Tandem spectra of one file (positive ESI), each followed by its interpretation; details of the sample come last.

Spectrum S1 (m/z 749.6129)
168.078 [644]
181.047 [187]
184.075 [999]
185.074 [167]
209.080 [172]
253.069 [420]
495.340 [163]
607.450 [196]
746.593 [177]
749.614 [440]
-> Best ion formula, uncertain: C41H86N2O7P+. A better scan would help confirm this. Eluted at 10.9 min.
Assigned peaks: 168.078 = C5H15NO3P+; 209.080 = C11H13O4+; 607.450 = C31H64N2O7P+; 749.614 = precursor

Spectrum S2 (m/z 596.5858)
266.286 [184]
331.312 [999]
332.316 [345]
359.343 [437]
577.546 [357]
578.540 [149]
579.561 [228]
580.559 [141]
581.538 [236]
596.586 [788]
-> Losses from the precursor: NH3 to 579.561. Formula candidates: C40H74N3+ 0.60. If C40H74N3+: main product ions: 580.559 C39H70N3+, 579.561 C40H71N2+, 359.343 C24H43N2+, 331.312 C22H39N2+, 266.286 C18H36N+. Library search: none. Eluted at 11.4 min.

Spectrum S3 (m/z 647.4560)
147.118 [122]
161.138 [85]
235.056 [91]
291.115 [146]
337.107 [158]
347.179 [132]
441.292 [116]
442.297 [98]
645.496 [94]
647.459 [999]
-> Low-mass fragments fit 147.118 C11H15+. No confident formula. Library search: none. Eluted at 11.4 min.

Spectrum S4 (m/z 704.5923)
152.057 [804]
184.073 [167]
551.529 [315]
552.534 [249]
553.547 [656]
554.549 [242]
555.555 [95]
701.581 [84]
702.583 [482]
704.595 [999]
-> Formula candidates: C40H83NO6P+ 0.45. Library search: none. Eluted at 11.6 min.

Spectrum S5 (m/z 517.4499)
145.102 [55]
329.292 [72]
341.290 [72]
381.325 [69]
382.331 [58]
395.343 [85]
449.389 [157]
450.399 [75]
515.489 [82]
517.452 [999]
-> Losses from the precursor: C5H8 to 449.389. Low-mass fragments fit 145.102 C11H13+. No confident formula. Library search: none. Eluted at 11.6 min.

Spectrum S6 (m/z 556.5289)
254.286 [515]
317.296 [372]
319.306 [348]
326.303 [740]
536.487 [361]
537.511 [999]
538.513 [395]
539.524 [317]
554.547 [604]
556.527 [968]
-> C34H70NO4+; most likely C34H69NO4 as [M+H]+. No structure assigned. Eluted at 11.7 min.

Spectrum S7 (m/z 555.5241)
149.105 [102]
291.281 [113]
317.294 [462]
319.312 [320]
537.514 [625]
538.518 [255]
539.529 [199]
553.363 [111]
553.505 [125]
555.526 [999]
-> Losses from the precursor: H2O to 537.514. Formula candidates: C37H67N2O+ 0.78. The first would be C37H66N2O as [M+H]+. If C37H67N2O+: peaks explained: 537.514 C37H65N2+, 319.312 C21H39N2+, 317.294 C21H37N2+, 291.281 C19H35N2+. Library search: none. Eluted at 11.8 min.

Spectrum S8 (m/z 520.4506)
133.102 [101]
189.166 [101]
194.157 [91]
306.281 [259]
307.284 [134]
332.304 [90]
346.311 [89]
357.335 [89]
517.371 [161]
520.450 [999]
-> Low-mass fragments fit 133.102 C10H13+. No confident formula. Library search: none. Eluted at 12.4 min.

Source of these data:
Organism: Tunicata
Mass spectrometer: Bruker Maxis qTOF
Preparation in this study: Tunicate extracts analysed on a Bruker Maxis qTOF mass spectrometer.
Sample metadata: setting: South Africa marine collection; material: tunicate extract; method: Bruker Maxis qTOF
Dataset: South African Tunicate Collection
Keywords: Tunicates
